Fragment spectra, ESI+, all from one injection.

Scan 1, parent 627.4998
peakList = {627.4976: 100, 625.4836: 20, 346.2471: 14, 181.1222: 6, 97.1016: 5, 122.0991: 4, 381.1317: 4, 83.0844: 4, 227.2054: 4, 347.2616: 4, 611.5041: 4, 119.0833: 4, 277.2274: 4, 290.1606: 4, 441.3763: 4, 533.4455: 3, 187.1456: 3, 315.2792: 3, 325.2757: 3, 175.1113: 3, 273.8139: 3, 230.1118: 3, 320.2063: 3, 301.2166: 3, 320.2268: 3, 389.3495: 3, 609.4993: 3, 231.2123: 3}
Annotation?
Tentative composition C40H67O5+. A better scan would help confirm this. tR 13.3 min.

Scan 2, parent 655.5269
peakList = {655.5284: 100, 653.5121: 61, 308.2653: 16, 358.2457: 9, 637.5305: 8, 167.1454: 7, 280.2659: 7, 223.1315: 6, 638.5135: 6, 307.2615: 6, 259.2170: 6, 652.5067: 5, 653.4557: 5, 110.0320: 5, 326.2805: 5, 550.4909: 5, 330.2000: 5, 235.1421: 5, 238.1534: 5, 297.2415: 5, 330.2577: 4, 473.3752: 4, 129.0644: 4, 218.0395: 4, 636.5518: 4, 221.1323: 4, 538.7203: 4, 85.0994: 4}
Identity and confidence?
The ion is C37H71N2O7+. A better scan would help confirm this. tR 13.3 min.

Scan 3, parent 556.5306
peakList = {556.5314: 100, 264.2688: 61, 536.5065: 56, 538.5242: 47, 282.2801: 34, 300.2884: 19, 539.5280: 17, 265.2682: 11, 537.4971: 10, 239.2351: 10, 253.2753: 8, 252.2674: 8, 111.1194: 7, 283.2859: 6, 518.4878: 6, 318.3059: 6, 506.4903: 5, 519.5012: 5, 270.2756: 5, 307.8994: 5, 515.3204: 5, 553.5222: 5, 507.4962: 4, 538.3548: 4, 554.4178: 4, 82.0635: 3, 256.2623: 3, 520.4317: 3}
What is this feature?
A weak lead: Cer 34:0;O3, C34H69NO4, [M+H]+. tR 13.3 min.
Annotated peaks: m/z 252.2674 C17H34N+; m/z 256.2623 C16H34NO+; m/z 264.2688 C18H34N+; m/z 282.2801 C18H36NO+; m/z 300.2884 C18H38NO2+; m/z 506.4903 C33H64NO2+; m/z 556.5314 C34H70NO4+ precursor

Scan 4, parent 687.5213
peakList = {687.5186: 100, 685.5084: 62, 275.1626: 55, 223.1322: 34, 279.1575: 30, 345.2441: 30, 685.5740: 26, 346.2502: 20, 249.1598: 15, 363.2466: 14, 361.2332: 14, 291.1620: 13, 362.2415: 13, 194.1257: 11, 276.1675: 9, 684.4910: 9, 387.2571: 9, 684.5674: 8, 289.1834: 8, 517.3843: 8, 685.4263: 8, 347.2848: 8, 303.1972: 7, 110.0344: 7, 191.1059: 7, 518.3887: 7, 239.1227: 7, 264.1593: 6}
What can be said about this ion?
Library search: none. No formula scored well. Low-mass fragments fit 110.0344 C4H4N3O+. tR 13.3 min.

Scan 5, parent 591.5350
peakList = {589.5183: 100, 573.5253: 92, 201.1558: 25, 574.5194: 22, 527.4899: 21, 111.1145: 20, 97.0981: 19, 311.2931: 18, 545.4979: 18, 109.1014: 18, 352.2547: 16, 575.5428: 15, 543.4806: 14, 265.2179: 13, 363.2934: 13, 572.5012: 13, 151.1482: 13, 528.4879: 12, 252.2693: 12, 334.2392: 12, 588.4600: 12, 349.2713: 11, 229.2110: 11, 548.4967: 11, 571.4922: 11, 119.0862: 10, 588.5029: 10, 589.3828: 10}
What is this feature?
Tentative composition C38H71O4+. tR 13.3 min.

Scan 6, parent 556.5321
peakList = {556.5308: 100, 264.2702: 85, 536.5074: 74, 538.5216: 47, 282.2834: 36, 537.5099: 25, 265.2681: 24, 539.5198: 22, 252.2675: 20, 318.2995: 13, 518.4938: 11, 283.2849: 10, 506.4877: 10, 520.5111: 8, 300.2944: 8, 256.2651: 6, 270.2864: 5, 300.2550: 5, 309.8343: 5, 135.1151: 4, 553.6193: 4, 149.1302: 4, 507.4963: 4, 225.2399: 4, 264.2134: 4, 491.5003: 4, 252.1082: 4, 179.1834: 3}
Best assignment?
Probably Cer 34:0;O3, C34H69NO4, as [M+H]+. tR 13.3 min.
Annotated peaks: m/z 252.2675 C17H34N+; m/z 256.2651 C16H34NO+; m/z 264.2702 C18H34N+; m/z 300.2550 C17H34NO3+; m/z 318.2995 C18H40NO3+; m/z 520.5111 C34H66NO2+; m/z 538.5216 C34H68NO3+; m/z 556.5308 C34H70NO4+ precursor

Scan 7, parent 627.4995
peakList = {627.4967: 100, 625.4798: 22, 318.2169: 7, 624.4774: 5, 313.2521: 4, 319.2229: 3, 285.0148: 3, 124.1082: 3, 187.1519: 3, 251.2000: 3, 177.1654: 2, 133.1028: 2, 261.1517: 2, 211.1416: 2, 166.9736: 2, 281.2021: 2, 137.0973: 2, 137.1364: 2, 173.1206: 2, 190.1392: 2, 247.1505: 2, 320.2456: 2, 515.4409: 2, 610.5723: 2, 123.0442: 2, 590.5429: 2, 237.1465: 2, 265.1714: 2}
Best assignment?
Tentative composition C40H67O5+. A better scan would help confirm this. tR 13.3 min.

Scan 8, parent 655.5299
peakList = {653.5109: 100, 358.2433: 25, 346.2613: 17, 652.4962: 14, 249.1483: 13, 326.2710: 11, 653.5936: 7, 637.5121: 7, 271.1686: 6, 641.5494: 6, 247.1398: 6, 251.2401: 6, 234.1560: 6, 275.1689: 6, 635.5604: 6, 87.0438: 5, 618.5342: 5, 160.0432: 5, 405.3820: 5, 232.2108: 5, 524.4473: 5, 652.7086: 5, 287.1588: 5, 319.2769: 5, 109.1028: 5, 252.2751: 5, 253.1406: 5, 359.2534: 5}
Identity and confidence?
Tentative composition C37H71N2O7+. A better scan would help confirm this. tR 13.3 min.

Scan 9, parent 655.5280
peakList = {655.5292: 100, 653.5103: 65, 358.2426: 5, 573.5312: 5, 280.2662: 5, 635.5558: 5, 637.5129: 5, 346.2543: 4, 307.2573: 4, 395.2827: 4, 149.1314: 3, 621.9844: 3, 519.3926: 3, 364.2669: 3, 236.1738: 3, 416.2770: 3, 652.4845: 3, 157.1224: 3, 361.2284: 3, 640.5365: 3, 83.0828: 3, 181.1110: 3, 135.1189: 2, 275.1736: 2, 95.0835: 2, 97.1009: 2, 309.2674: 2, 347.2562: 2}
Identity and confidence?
Tentative composition C37H71N2O7+. A better scan would help confirm this. tR 13.3 min.

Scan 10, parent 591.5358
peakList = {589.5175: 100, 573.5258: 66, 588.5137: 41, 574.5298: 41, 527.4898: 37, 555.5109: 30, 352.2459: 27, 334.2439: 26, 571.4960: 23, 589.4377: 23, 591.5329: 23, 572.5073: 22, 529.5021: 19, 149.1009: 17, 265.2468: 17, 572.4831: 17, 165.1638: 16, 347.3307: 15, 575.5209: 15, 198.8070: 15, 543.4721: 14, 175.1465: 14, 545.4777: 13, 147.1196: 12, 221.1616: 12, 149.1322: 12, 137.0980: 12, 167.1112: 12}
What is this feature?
Tentative composition C38H71O4+. tR 13.3 min.

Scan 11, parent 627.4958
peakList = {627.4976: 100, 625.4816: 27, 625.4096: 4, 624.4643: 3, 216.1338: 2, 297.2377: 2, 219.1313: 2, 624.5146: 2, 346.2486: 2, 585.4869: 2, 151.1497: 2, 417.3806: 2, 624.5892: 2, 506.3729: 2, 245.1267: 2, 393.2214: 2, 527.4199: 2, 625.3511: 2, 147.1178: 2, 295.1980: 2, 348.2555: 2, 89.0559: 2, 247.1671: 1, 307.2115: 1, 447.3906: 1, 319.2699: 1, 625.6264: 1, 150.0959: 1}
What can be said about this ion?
Tentative composition C40H67O5+. A better scan would help confirm this. tR 13.4 min.

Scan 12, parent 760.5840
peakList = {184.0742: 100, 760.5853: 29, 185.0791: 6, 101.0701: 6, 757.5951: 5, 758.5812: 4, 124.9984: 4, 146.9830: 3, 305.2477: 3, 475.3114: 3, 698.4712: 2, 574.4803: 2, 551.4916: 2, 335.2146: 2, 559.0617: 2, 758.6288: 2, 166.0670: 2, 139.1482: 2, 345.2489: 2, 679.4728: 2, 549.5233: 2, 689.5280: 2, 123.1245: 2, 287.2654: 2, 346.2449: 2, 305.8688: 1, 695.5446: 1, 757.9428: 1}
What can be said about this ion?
Probably PC 34:1, C42H82NO8P, as [M+H]+. tR 13.4 min.
Annotated peaks: m/z 184.0742 C5H15NO4P+; m/z 760.5853 C42H83NO8P+ precursor

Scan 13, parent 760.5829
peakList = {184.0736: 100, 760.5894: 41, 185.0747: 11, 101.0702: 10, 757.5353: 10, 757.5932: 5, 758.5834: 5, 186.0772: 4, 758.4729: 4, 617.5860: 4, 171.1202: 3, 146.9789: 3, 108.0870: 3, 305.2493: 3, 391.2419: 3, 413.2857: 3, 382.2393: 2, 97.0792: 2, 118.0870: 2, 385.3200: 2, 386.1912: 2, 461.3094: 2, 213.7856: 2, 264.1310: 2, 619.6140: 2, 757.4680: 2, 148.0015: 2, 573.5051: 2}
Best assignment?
Likely formula C42H82NO8P ([M+H]+, ion C42H83NO8P+). Likely class: Glycerophospholipids. tR 13.4 min.
Annotated peaks: m/z 184.0736 C5H15NO4P+; m/z 760.5894 C42H83NO8P+ precursor

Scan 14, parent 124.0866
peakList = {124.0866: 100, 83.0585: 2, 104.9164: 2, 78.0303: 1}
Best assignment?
The ion is C6H10N3+. A better scan would help confirm this. tR 13.4 min.

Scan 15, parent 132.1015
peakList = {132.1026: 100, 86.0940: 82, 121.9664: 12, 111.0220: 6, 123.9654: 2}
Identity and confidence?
Tentative composition C6H14NO2+. A better scan would help confirm this. tR 13.4 min.

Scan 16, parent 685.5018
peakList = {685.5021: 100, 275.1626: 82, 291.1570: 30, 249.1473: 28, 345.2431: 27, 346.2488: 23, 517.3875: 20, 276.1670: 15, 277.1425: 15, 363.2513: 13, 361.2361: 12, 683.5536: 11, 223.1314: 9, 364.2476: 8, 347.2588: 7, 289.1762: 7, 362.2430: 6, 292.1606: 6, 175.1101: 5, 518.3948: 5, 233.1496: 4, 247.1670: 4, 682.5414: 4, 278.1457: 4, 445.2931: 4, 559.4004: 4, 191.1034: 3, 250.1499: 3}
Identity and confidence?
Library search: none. Ranked ion formulas (unconfirmed): C37H69N2O9+ (score 0.08, explains 89%). tR 13.4 min.

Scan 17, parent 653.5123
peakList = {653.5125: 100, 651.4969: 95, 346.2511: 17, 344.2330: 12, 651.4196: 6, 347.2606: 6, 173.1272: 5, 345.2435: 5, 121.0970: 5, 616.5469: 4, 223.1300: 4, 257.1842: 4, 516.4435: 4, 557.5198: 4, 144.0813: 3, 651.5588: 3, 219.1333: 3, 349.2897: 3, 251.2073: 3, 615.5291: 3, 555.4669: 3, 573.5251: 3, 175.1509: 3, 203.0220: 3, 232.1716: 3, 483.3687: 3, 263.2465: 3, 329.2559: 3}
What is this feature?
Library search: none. Ranked ion formulas (unconfirmed): C37H69N2O7+ (score 0.19, explains 72%). tR 13.4 min.

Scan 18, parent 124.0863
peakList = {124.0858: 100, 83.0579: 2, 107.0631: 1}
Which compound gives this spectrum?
Tentative composition C6H10N3+. A better scan would help confirm this. tR 13.5 min.

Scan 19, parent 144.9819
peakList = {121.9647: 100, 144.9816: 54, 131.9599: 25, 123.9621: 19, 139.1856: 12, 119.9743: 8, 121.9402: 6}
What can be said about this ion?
Likely inorganic or metal-containing ion. tR 13.5 min.

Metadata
Species: Mus musculus
Acquired on: maXis
Time: 11 months
Health: obese no IgA
Treatment: high-fat diet
Strain: C57Bl/6
Genotype: Iga knockout
Method: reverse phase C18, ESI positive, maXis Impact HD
Material: feces
Antibiotics: none
Extract: ethanol-water (9:1)
Data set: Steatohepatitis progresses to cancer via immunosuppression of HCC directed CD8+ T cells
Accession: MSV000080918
